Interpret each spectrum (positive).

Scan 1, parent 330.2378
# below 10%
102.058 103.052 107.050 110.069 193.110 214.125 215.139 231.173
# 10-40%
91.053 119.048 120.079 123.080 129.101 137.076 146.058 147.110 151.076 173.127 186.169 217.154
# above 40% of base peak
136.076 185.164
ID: Ion formula probably C16H32N3O4+. This scan alone may not settle the call. It comes off at 3.0 min.
Annotated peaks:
m/z 91.053 C7H7+
m/z 107.050 C7H7O+
m/z 119.048 C8H7O+
m/z 120.079 C8H10N+
m/z 123.080 C8H11O+
m/z 129.101 C6H13N2O+
m/z 136.076 C8H10NO+
m/z 173.127 C8H17N2O2+
m/z 185.164 C10H21N2O+
m/z 215.139 C10H19N2O3+
m/z 217.154 C10H21N2O3+
Possible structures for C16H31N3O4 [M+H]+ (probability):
24% Val-Val-Ile, CCC(C)C(NC(=O)C(NC(=O)C(N)C(C)C)C(C)C)C(=O)O
3% COC(=O)C(NC(=O)C(NC(=O)C(N)C(C)C)C(C)C)C(C)C
73% none of these

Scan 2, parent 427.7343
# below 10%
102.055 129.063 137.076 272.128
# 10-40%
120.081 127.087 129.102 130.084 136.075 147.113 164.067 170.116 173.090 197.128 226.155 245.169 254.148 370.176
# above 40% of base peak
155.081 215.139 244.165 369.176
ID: Low-mass fragments fit 129.102 C6H13N2O+, 120.081 C8H10N+, 102.055 C4H8NO2+. Formula: undetermined. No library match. It comes off at 3.1 min.

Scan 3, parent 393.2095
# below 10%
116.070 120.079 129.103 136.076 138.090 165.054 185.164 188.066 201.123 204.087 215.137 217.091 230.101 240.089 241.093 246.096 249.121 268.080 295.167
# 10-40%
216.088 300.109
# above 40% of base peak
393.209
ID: Ion formula probably C16H34NaO9+. This ion alone may not settle the call. It comes off at 3.2 min.

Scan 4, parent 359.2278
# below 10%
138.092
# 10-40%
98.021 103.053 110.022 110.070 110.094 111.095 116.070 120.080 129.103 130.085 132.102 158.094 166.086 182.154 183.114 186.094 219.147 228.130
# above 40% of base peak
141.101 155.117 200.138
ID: Tentatively Asn-Ile-Leu, CCC(C)C(NC(=O)C(N)CC(N)=O)C(=O)NC(CC(C)C)C(=O)O or a related isomer (C16H30N4O5, [M+H]+). This scan alone may not settle the call. It comes off at 3.2 min.
Annotated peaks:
m/z 110.070 C5H8N3+
m/z 116.070 C5H10NO2+
m/z 120.080 C8H10N+
m/z 129.103 C6H13N2O+
m/z 130.085 C6H12NO2+
m/z 132.102 C6H14NO2+
m/z 141.101 C7H13N2O+
m/z 155.117 C8H15N2O+
m/z 166.086 C9H12NO2+
m/z 182.154 C11H20NO+
m/z 200.138 C9H18N3O2+
m/z 219.147 C13H19N2O+

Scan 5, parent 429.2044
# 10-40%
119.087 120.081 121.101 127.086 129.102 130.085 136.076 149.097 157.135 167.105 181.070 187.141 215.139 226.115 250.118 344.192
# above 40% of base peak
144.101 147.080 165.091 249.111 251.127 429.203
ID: Low-mass fragments fit 165.091 C10H13O2+, 149.097 C10H13O+, 136.076 C8H10NO+, 121.101 C9H13+, 120.081 C8H10N+. Formula: undetermined. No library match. It comes off at 3.2 min.

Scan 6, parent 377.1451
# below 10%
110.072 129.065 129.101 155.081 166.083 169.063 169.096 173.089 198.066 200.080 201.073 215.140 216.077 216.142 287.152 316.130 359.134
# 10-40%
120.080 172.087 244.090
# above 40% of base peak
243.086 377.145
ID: Likely Riboflavin, Cc1cc2nc3c(=O)[nH]c(=O)nc-3n(CC(O)C(O)C(O)CO)c2cc1C (C17H20N4O6, [M+H]+). Class: Pteridines and derivatives. It comes off at 3.2 min.
Annotated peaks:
m/z 110.072 C5H8N3+
m/z 120.080 C8H10N+
m/z 129.065 C5H9N2O2+
m/z 129.101 C6H13N2O+
m/z 169.096 C8H13N2O2+
m/z 172.087 C10H10N3+
m/z 198.066 C11H8N3O+
m/z 200.080 C11H10N3O+
m/z 216.077 C11H10N3O2+
m/z 316.130 C16H18N3O4+ loss of CH3NO2
m/z 359.134 C17H19N4O5+ loss of H2O
m/z 377.145 C17H21N4O6+ precursor
Possible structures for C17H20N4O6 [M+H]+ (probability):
88% Riboflavin, Cc1cc2nc3c(=O)[nH]c(=O)nc-3n(CC(O)C(O)C(O)CO)c2cc1C
12% none of these

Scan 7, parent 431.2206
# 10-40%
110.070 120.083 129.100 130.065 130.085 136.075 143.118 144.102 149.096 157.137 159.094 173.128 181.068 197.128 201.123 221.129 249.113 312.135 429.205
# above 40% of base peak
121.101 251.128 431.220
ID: Low-mass fragments fit 149.096 C10H13O+, 144.102 C7H14NO2+, 130.065 C9H8N+, 121.101 C9H13+. Formula: undetermined. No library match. It comes off at 3.2 min.

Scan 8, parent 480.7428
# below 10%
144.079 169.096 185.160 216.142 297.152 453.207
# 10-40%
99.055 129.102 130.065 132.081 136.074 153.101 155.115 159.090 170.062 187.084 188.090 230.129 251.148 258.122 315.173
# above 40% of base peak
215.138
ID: Low-mass fragments fit 132.081 C9H10N+, 130.065 C9H8N+, 129.102 C6H13N2O+, 99.055 C4H7N2O+. Formula: undetermined. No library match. It comes off at 3.3 min.

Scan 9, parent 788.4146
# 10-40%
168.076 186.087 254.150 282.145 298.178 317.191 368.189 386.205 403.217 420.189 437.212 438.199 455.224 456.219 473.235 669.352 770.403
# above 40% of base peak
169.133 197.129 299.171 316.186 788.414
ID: Ion formula probably C33H58N9O13+. It comes off at 3.3 min.
Annotated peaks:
m/z 168.076 C7H10N3O2+
m/z 169.133 C9H17N2O+
m/z 186.087 C7H12N3O3+
m/z 197.129 C10H17N2O2+
m/z 254.150 C12H20N3O3+
m/z 770.403 C33H56N9O12+ loss of H2O
m/z 788.414 C33H58N9O13+ precursor

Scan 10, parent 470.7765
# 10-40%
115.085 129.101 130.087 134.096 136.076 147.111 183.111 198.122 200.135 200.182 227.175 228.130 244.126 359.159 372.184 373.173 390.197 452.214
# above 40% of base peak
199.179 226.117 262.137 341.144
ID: Low-mass fragments fit 136.076 C8H10NO+, 134.096 C9H12N+, 130.087 C6H12NO2+, 115.085 C5H11N2O+. Formula: undetermined. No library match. It comes off at 3.3 min.

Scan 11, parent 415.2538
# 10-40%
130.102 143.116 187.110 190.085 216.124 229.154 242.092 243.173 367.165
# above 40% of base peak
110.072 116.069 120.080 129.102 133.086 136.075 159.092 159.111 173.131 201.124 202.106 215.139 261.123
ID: Low-mass fragments fit 120.080 C8H10N+, 116.069 C5H10NO2+. Formula: undetermined. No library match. It comes off at 3.4 min.

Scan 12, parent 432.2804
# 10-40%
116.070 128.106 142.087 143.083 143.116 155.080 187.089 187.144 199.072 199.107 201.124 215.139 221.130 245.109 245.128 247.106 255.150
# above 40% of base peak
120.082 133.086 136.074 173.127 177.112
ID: Ion formula C18H42NO10+; adduct and structure open. This scan alone may not settle the call. Some main peaks are unassigned, so the spectrum may be mixed. It comes off at 3.4 min.

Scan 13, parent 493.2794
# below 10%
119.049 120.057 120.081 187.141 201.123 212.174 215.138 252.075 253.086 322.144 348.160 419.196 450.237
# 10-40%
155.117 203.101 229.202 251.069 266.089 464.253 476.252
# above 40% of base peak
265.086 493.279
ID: Tentatively O=C1CC2NCCCNCCCCN(CCCN1)C(=O)C1c3c(cccc32)OC1c1ccc(O)cc1 or a related isomer (C28H36N4O4, [M+H]+). It comes off at 3.4 min.
Annotated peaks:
m/z 119.049 C8H7O+
m/z 120.057 C8H8O+•
m/z 120.081 C8H10N+
m/z 155.117 C8H15N2O+
m/z 201.123 C9H17N2O3+
m/z 203.101 C8H15N2O4+
m/z 212.174 C11H22N3O+
m/z 215.138 C10H19N2O3+
m/z 229.202 C11H25N4O+
m/z 251.069 C16H11O3+
m/z 253.086 C16H13O3+
m/z 265.086 C17H13O3+
m/z 322.144 C20H20NO3+
m/z 348.160 C22H22NO3+
m/z 419.196 C25H27N2O4+ loss of C3H10N2
m/z 450.237 C26H32N3O4+ loss of C2H5N
m/z 464.253 C27H34N3O4+ loss of CH3N
m/z 476.252 C28H34N3O4+ loss of NH3
m/z 493.279 C28H37N4O4+ precursor
Possible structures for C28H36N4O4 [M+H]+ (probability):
27% O=C1C2c3cc(ccc3OC2c2ccc(O)cc2)C2CC(O)=NCCCN1CCCCNCCCN2
15% O=C1CC2NCCCNCCCCN(CCCN1)C(=O)C=Cc1ccc(O)c(c1)Oc1ccc2cc1
14% O=C1CC2NCCCNCCCCN(CCCN1)C(=O)C1c3c(cccc32)OC1c1ccc(O)cc1
44% none of these

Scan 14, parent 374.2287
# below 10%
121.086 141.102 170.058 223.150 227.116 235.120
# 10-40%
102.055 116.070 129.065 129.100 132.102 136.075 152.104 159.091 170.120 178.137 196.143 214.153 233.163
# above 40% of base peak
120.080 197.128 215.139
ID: Ion C17H32N3O6+, likely [M+H]+ of C17H31N3O6; structure open. This scan alone may not settle the call. It comes off at 3.5 min.
Annotated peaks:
m/z 102.055 C4H8NO2+
m/z 116.070 C5H10NO2+
m/z 120.080 C8H10N+
m/z 129.065 C5H9N2O2+
m/z 132.102 C6H14NO2+
m/z 136.075 C8H10NO+
m/z 141.102 C7H13N2O+
m/z 159.091 C10H11N2+
m/z 196.143 C10H18N3O+
m/z 197.128 C10H17N2O2+
m/z 214.153 C10H20N3O2+
m/z 215.139 C10H19N2O3+
m/z 233.163 C14H21N2O+

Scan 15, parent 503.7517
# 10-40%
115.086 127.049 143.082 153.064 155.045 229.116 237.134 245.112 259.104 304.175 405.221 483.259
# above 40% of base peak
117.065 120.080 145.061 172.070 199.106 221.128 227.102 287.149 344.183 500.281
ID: Low-mass fragments fit 172.070 C6H10N3O3+, 127.049 C5H7N2O2+, 120.080 C8H10N+, 117.065 C4H9N2O2+, 115.086 C5H11N2O+. Formula: undetermined. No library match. It comes off at 3.5 min.

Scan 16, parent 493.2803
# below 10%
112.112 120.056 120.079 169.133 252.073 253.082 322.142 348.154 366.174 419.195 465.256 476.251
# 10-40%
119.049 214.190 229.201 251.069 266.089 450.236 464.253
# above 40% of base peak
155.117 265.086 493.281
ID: Tentatively O=C1C2c3cc(ccc3OC2c2ccc(O)cc2)C2CC(O)=NCCCN1CCCCNCCCN2 or a related isomer (C28H36N4O4, [M+H]+). It comes off at 3.5 min.
Annotated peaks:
m/z 112.112 C7H14N+
m/z 119.049 C8H7O+
m/z 155.117 C8H15N2O+
m/z 169.133 C9H17N2O+
m/z 214.190 C11H24N3O+
m/z 229.201 C11H25N4O+
m/z 251.069 C16H11O3+
m/z 265.086 C17H13O3+
m/z 322.142 C20H20NO3+
m/z 419.195 C25H27N2O4+ loss of C3H10N2
m/z 450.236 C26H32N3O4+ loss of C2H5N
m/z 464.253 C27H34N3O4+ loss of CH3N
m/z 476.251 C28H34N3O4+ loss of NH3
m/z 493.281 C28H37N4O4+ precursor
Possible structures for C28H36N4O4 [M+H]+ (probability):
35% O=C1C2c3cc(ccc3OC2c2ccc(O)cc2)C2CC(O)=NCCCN1CCCCNCCCN2
12% O=C1CC2NCCCNCCCCN(CCCN1)C(=O)C=Cc1ccc(O)c(c1)Oc1ccc2cc1
11% O=C1CC2NCCCNCCCCN(CCCN1)C(=O)C1c3c(cccc32)OC1c1ccc(O)cc1
6% O=C1CC2NCCCCNCCCN(CCCN1)C(=O)C1c3cc2ccc3OC1c1ccc(O)cc1
36% none of these

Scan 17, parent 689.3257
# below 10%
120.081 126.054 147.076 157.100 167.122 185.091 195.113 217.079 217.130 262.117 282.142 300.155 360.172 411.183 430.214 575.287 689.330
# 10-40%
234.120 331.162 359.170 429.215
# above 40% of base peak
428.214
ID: Ion C31H45N8O10+, likely [M+H]+ of C31H44N8O10; structure open. It comes off at 3.5 min.
Annotated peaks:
m/z 120.081 C8H10N+
m/z 126.054 C6H8NO2+
m/z 147.076 C5H11N2O3+
m/z 157.100 C12H13+
m/z 185.091 C8H13N2O3+
m/z 195.113 C10H15N2O2+
m/z 217.130 C8H17N4O3+
m/z 234.120 C7H16N5O4+
m/z 262.117 C13H16N3O3+
m/z 411.183 C13H27N6O9+
m/z 428.214 C18H30N5O7+
m/z 689.330 C31H45N8O10+ precursor

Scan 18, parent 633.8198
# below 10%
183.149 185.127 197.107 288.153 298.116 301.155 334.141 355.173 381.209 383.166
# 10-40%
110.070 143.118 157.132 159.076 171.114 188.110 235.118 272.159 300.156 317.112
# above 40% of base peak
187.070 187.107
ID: Low-mass fragments fit 110.070 C5H8N3+. Formula: undetermined. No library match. It comes off at 3.5 min.

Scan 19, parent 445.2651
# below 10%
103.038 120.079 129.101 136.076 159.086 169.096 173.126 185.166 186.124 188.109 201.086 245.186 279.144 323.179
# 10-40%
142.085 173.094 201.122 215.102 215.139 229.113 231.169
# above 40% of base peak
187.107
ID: Ion formula probably C20H37N4O7+. It comes off at 3.5 min.
Annotated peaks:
m/z 129.101 C6H13N2O+
m/z 142.085 C7H12NO2+
m/z 159.086 C5H11N4O2+
m/z 169.096 C8H13N2O2+
m/z 173.094 C10H11N3+•
m/z 186.124 C8H16N3O2+
m/z 187.107 C8H15N2O3+
m/z 201.086 C8H13N2O4+
m/z 201.122 C9H17N2O3+
m/z 215.102 C9H15N2O4+
m/z 215.139 C10H19N2O3+
m/z 229.113 C5H17N4O6+
m/z 231.169 C11H23N2O3+
m/z 245.186 C12H25N2O3+
m/z 279.144 C12H23O7+
m/z 323.179 C13H27N2O7+

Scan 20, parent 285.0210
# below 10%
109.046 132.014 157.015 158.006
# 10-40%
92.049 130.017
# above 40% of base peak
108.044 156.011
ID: Likely Sulfachloropyridazine, Nc1ccc(S(=O)(=O)Nc2ccc(Cl)nn2)cc1 (C10H9ClN4O2S, [M+H]+). Class: Benzene and substituted derivatives. It comes off at 3.5 min.
Annotated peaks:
m/z 92.049 C6H6N+
m/z 108.044 C6H6NO+
m/z 130.017 C4H5ClN3+
m/z 156.011 C6H6NO2S+
Possible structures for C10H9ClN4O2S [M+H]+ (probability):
90% Sulfachloropyridazine, Nc1ccc(S(=O)(=O)Nc2ccc(Cl)nn2)cc1
4% Sulfaclozine, Nc1ccc(S(=O)(=O)Nc2cncc(Cl)n2)cc1
6% none of these

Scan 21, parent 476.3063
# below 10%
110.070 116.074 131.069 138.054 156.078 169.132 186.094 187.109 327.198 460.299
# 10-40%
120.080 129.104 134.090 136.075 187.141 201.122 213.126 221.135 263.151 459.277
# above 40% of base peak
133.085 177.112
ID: Likely decaethylene glycol, OCCOCCOCCOCCOCCOCCOCCOCCOCCOCCO (C20H42O11, [M+NH4]+). It comes off at 3.6 min.
Annotated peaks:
m/z 131.069 C6H11O3+
m/z 133.085 C6H13O3+
m/z 177.112 C8H17O4+
m/z 213.126 C15H17O+
m/z 459.277 C20H43O11+ loss of NH3
Possible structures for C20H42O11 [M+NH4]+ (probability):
81% decaethylene glycol, OCCOCCOCCOCCOCCOCCOCCOCCOCCOCCO
19% none of these

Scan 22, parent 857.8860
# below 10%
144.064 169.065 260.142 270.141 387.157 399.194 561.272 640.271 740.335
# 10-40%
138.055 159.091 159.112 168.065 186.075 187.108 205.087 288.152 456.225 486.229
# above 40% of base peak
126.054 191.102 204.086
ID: Low-mass fragments fit 159.091 C10H11N2+, 144.064 C6H10NO3+. Formula: undetermined. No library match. It comes off at 3.6 min.

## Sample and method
The study covers: Homo sapiens, Rattus norvegicus
Acquired on: maXis
Preparation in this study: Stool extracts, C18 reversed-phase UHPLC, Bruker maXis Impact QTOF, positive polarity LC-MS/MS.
Material: stool
Method: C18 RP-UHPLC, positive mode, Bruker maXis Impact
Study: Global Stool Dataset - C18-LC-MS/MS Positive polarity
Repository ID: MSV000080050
